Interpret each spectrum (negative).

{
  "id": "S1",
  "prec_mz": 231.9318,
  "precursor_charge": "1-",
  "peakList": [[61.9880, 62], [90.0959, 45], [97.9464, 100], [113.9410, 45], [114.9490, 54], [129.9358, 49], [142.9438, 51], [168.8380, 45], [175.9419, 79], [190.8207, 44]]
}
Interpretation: Reads as inorganic or metal-containing ion. Retention time: 2.3 min. Collision energy 35.

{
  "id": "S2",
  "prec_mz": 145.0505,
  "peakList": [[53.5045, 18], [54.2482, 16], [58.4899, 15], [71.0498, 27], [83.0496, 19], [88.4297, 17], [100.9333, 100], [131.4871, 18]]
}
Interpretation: Best ion formula, uncertain: C6H9O4-. Some main peaks are unassigned, so the spectrum may be mixed. Retention time: 2.3 min. Collision energy 35.

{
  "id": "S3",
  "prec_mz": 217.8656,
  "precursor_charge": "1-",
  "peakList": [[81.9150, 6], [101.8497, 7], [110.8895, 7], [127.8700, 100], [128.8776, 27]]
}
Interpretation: Reads as inorganic or metal-containing ion. Retention time: 2.3 min. Collision energy 35.

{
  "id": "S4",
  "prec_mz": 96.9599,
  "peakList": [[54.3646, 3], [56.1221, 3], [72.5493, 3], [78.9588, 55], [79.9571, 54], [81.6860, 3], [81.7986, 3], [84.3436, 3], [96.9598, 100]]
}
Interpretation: Reads as inorganic or metal-containing ion. A better scan would help confirm this. Retention time: 2.4 min. Collision energy 35.

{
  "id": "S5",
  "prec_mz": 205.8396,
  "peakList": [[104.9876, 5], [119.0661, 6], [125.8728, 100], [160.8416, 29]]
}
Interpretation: Reads as inorganic or metal-containing ion. Retention time: 2.4 min. Collision energy 35.

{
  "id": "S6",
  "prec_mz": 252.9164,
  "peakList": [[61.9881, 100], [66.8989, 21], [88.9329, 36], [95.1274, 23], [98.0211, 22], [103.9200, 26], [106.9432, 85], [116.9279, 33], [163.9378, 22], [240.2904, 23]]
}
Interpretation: Reads as inorganic or metal-containing ion. Retention time: 2.4 min. Collision energy 35.

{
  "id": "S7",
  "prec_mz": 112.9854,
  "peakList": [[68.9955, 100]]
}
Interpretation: [M-H]- of C2HF3O2; best candidate, uncertain: Trifluoroacetic acid, O=C(O)C(F)(F)F. Likely class: Carboxylic acids and derivatives. Retention time: 2.4 min. Collision energy 35.
Peak formulas, by exact mass: 68.9955 CF3-
Possible structures for C2HF3O2 [M-H]- (probability): Trifluoroacetic acid, O=C(O)C(F)(F)F, p=0.56; not listed, p=0.44

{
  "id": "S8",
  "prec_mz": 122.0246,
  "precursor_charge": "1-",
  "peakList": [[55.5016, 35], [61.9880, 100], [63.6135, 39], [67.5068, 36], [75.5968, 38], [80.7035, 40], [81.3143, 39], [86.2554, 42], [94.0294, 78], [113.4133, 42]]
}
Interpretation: Best ion formula, uncertain: C6H4NO2-. Some main peaks are unassigned, so the spectrum may be mixed. Retention time: 2.4 min. Collision energy 35.

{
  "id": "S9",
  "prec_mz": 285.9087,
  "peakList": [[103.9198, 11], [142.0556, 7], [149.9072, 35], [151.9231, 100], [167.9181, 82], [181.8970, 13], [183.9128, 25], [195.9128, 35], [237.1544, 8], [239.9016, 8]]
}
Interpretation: Reads as inorganic or metal-containing ion. Retention time: 2.4 min. Collision energy 35.

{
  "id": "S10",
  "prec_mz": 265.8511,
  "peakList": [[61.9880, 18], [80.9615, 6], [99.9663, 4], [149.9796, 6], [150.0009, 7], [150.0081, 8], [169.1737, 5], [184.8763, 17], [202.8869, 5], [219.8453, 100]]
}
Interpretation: Reads as inorganic or metal-containing ion. Retention time: 2.4 min. Collision energy 35.

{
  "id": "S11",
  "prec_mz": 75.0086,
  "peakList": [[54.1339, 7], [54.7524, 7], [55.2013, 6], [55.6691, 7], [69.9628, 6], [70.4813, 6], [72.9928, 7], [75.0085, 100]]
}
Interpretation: Composition C2H3O3-; not identified further. A better scan would help confirm this. Retention time: 2.4 min. Collision energy 35.

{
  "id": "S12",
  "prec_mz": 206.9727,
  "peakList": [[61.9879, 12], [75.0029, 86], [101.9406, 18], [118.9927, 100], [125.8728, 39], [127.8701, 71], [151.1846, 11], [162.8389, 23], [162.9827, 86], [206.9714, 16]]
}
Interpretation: Reads as inorganic or metal-containing ion. Retention time: 2.4 min. Collision energy 35.

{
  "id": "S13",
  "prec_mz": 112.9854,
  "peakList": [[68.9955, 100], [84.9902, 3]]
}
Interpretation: Likely Trifluoroacetic acid, O=C(O)C(F)(F)F (C2HF3O2, [M-H]-). Likely class: Carboxylic acids and derivatives. Retention time: 2.4 min. Collision energy 35.
Peak formulas, by exact mass: 68.9955 CF3-
Possible structures for C2HF3O2 [M-H]- (probability): Trifluoroacetic acid, O=C(O)C(F)(F)F, p=0.81; not listed, p=0.19

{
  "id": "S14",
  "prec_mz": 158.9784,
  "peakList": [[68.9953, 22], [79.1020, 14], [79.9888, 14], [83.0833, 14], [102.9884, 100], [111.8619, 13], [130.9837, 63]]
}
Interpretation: Reads as magnesium adduct ion (MgC3H3O6-). A better scan would help confirm this. Retention time: 2.5 min. Collision energy 35.

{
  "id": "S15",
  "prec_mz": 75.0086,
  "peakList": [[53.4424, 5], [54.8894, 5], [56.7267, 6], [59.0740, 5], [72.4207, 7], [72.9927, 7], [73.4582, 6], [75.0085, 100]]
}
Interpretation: Composition C2H3O3-; not identified further. A better scan would help confirm this. Retention time: 2.5 min. Collision energy 35.

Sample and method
Organism or sample type: Vibrio cholerae
MS platform: Thermo Fusion Orbitrap
Study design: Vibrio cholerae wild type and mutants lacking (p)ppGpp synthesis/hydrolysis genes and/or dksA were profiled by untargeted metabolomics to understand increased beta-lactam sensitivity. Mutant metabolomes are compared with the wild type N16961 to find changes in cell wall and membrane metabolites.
Strain: N16961 background
Genotype: wild type
Method: rp neg
Material: bacterial cells
Title: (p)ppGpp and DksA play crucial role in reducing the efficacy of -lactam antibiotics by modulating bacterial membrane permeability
